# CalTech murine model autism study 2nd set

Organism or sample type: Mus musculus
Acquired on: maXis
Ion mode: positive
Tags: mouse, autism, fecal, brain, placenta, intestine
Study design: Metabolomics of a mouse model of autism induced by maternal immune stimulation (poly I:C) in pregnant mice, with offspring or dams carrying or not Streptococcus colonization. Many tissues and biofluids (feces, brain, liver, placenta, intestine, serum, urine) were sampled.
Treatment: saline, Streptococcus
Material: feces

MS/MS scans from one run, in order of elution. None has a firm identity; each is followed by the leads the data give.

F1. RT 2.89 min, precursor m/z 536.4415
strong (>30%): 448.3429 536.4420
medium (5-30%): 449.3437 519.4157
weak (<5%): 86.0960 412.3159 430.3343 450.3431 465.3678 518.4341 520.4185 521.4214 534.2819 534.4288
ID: Composition C31H58N3O4+; not identified further. This scan alone may not settle the call.

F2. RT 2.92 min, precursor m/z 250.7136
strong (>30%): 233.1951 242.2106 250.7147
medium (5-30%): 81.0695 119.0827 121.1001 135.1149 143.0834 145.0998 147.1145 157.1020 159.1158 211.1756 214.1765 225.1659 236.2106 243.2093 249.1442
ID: No formula scored well. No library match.

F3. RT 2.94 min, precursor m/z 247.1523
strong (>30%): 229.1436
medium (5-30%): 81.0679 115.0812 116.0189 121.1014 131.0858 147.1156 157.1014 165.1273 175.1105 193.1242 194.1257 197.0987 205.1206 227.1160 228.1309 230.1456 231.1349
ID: Tentative composition C12H23O5+. Another ion of the same compound would help confirm this. (p = 0.79).
Peaks: 121.1014: C9H13+; 131.0858: C10H11+; 147.1156: C11H15+; 157.1014: C12H13+ (loss of H10O5); 165.1273: C11H17O+ (loss of CH6O4); 175.1105: C12H15O+ (loss of H8O4); 229.1436: C12H21O4+ (loss of H2O)

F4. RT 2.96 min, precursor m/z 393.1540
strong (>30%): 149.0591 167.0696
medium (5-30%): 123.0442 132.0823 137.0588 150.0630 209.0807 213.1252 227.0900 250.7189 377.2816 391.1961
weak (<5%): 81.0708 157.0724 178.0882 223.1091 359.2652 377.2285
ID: Tentative composition C20H25O8+. (p = 0.84).
Peaks: 123.0442: C7H7O2+; 137.0588: C8H9O2+; 149.0591: C9H9O2+; 167.0696: C9H11O3+; 209.0807: C11H13O4+; 227.0900: C11H15O5+

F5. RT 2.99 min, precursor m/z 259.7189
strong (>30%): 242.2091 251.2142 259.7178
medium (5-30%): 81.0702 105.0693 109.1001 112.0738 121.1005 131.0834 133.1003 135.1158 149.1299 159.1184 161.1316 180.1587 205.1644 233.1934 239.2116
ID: No formula scored well. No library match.

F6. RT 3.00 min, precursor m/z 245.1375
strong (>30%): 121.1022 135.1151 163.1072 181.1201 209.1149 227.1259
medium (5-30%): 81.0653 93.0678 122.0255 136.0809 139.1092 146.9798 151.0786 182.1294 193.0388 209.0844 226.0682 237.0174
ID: Tentative composition C12H21O5+. Much of the strong signal is not assigned to this ion.

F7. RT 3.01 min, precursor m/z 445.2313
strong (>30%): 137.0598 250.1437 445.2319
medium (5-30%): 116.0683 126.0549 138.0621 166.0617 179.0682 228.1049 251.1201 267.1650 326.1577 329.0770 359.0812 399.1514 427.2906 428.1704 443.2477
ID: Tentative composition C24H33N2O6+.

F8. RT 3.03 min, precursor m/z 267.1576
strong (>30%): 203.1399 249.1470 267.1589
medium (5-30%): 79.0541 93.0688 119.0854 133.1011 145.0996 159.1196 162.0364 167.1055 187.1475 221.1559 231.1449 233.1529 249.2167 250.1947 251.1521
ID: Composition C15H23O4+; not identified further.
